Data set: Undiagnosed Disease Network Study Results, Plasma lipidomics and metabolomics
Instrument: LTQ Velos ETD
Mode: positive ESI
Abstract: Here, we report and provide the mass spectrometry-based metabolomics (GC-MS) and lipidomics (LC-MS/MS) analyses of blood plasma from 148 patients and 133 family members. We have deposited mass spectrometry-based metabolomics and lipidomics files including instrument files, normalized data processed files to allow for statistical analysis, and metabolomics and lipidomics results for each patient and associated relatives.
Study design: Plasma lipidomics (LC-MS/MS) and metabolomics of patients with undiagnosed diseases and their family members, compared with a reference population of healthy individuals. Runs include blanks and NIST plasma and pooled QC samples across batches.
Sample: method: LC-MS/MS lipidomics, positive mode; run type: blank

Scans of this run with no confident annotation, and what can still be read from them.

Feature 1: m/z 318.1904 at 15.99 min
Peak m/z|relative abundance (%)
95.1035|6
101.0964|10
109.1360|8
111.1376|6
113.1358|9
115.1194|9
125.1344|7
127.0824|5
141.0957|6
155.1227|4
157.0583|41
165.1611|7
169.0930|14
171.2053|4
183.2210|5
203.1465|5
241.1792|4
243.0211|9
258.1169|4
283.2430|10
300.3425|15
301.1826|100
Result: The ion is C15H28NO6+. This scan alone may not settle the call. Much of the strong signal is not assigned to this ion.

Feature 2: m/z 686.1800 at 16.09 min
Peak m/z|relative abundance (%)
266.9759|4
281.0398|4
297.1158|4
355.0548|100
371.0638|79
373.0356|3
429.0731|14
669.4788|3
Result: Likely siloxane background ion. This scan alone may not settle the call. Confidence 0.93.

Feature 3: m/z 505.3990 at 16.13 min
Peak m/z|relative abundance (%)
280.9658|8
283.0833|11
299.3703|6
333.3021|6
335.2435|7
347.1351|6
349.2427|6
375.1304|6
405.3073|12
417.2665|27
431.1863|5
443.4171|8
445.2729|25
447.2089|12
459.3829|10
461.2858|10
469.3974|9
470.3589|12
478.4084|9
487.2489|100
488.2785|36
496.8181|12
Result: The ion is C30H53N2O4+. This scan alone may not settle the call. Much of the strong signal is not assigned to this ion.

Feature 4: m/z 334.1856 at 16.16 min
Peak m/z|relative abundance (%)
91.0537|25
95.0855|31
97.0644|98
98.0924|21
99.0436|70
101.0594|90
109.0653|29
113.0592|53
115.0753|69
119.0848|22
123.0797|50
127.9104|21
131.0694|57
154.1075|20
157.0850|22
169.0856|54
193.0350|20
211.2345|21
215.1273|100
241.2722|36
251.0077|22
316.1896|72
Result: Tentative composition C15H28NO7+. The call may need more than this one scan. Confidence 0.80.
Assigned peaks: 91.0537 C7H7+; 95.0855 C7H11+; 97.0644 C6H9O+; 99.0436 C5H7O2+; 101.0594 C5H9O2+; 109.0653 C7H9O+; 113.0592 C6H9O2+; 115.0753 C6H11O2+; 119.0848 C9H11+; 123.0797 C8H11O+; 131.0694 C6H11O3+; 157.0850 C8H13O3+ (C7H15NO4 lost); 169.0856 C9H13O3+ (C6H15NO4 lost); 193.0350 C6H9O7+ (C9H19N lost); 215.1273 C11H19O4+ (C4H9NO3 lost)

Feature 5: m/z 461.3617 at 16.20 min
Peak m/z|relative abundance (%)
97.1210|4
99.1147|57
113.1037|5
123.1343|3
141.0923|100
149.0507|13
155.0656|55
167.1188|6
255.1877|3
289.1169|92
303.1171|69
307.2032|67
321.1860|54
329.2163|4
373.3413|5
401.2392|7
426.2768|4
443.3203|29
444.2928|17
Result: Tentative composition C29H49O4+. Much of the strong signal is not assigned to this ion.

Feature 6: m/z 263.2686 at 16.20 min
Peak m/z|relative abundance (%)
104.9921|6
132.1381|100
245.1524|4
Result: Tentative composition C14H35N2O2+. Confidence 0.74.
Assigned peaks: 132.1381 C7H18NO+ (C7H17NO lost)

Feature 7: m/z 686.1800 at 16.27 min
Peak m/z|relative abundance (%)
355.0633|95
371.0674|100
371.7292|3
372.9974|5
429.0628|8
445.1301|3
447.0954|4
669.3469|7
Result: Likely siloxane background ion. This scan alone may not settle the call. Confidence 0.93.

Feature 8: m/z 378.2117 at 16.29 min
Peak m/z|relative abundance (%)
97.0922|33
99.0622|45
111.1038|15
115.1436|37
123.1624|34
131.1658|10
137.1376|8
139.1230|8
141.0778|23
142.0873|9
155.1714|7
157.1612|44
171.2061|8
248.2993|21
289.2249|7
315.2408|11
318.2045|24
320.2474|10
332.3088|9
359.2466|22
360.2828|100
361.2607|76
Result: Small ions: 139.1230 C8H15N2+.

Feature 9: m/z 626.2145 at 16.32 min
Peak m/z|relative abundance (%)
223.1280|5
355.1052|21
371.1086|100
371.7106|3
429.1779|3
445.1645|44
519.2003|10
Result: Likely siloxane background ion. This scan alone may not settle the call. Confidence 0.93.

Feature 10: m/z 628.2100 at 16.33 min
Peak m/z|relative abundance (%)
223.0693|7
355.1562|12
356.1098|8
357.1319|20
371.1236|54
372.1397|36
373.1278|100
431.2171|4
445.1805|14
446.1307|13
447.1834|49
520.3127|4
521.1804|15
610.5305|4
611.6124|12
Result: Likely siloxane background ion. This scan alone may not settle the call. Confidence 0.93.

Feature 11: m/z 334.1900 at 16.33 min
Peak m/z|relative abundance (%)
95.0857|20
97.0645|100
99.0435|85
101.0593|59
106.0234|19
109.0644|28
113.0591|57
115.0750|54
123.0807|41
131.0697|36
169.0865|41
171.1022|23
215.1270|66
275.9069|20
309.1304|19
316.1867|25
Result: Small ions: 95.0857 C7H11+.

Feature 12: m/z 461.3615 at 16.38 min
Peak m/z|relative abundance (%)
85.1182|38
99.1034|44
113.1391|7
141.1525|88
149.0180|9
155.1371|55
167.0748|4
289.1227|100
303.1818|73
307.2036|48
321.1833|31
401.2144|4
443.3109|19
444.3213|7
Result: Tentative composition C29H49O4+. This scan alone may not settle the call. Much of the strong signal is not assigned to this ion.

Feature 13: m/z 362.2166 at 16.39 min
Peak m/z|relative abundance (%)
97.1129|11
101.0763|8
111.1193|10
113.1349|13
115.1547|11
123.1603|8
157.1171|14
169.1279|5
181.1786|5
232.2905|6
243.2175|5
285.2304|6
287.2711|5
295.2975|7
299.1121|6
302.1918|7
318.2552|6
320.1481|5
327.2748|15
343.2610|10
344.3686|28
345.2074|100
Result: The ion is C17H32NO7+. This scan alone may not settle the call. Much of the strong signal is not assigned to this ion.

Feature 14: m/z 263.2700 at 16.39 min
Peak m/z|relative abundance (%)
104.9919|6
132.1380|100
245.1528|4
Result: Tentative composition C14H35N2O2+. Confidence 0.74.
Assigned peaks: 132.1380 C7H18NO+ (C7H17NO lost)

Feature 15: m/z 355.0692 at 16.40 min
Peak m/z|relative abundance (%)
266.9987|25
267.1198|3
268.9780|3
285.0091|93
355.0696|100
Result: Likely siloxane background ion. Confidence 0.95.

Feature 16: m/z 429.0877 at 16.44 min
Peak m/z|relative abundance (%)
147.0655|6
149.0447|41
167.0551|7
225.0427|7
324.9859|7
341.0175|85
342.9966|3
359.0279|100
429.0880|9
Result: Likely siloxane background ion. Confidence 0.95.

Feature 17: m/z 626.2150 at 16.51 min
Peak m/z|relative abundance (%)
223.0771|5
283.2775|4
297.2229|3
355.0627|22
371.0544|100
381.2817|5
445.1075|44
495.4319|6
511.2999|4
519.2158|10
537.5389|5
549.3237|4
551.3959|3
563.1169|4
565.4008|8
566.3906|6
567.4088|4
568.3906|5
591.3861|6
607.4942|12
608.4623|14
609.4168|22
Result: Likely siloxane background ion. This scan alone may not settle the call. Confidence 0.92.

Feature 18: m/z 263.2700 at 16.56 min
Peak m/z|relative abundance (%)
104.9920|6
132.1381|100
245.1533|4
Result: Tentative composition C14H35N2O2+. Confidence 0.74.
Assigned peaks: 132.1381 C7H18NO+ (C7H17NO lost)

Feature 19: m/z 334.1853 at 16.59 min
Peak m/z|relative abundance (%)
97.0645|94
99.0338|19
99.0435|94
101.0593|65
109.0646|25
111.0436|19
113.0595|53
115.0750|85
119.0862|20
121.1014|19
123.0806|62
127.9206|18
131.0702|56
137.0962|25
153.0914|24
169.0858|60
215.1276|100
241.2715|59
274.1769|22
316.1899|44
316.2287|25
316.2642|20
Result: Tentative composition C15H28NO7+. The call may need more than this one scan. Confidence 0.80.
Assigned peaks: 97.0645 C6H9O+; 99.0435 C5H7O2+; 101.0593 C5H9O2+; 109.0646 C7H9O+; 111.0436 C6H7O2+; 113.0595 C6H9O2+; 115.0750 C6H11O2+; 119.0862 C9H11+; 121.1014 C9H13+; 123.0806 C8H11O+; 131.0702 C6H11O3+; 137.0962 C9H13O+ (C6H15NO6 lost); 153.0914 C9H13O2+ (C6H15NO5 lost); 169.0858 C9H13O3+ (C6H15NO4 lost); 215.1276 C11H19O4+ (C4H9NO3 lost)

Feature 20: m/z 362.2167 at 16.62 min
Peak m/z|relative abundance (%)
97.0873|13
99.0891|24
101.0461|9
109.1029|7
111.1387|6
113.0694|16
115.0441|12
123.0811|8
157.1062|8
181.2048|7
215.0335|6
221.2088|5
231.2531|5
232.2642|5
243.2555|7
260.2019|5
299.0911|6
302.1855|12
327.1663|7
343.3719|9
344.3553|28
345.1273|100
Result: The ion is C17H32NO7+. This scan alone may not settle the call. Much of the strong signal is not assigned to this ion.

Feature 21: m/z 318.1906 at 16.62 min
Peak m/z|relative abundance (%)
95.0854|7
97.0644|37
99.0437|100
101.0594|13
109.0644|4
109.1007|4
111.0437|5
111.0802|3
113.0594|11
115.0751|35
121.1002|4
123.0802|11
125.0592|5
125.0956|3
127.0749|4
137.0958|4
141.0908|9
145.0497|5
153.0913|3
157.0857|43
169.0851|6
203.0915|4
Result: C15H28NO6+; most likely C15H24O6 as [M+NH4]+. No structure assigned. Confidence 0.87.
Possible structures for C15H24O6 [M+NH4]+ (probability): CC=COC1C(C2COC(C)(C)O2)OC2OC(C)(C)OC21 (0.11); other (0.89)
Assigned peaks: 95.0854 C7H11+; 97.0644 C6H9O+; 99.0437 C5H7O2+; 101.0594 C5H9O2+; 111.0437 C6H7O2+; 113.0594 C6H9O2+; 115.0751 C6H11O2+; 121.1002 C9H13+ (C6H15NO6 lost); 123.0802 C8H11O+ (C7H17NO5 lost); 125.0592 C7H9O2+ (C8H19NO4 lost); 141.0908 C8H13O2+ (C7H15NO4 lost); 145.0497 C6H9O4+ (C9H19NO2 lost); 157.0857 C8H13O3+ (C7H15NO3 lost); 169.0851 C9H13O3+ (C6H15NO3 lost)

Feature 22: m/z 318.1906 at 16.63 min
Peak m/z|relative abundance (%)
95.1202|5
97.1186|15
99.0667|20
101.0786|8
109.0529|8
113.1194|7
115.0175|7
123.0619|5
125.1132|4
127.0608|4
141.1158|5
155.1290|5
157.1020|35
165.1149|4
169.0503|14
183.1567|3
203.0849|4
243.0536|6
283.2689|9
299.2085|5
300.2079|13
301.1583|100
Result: The ion is C15H28NO6+. This scan alone may not settle the call. Much of the strong signal is not assigned to this ion.
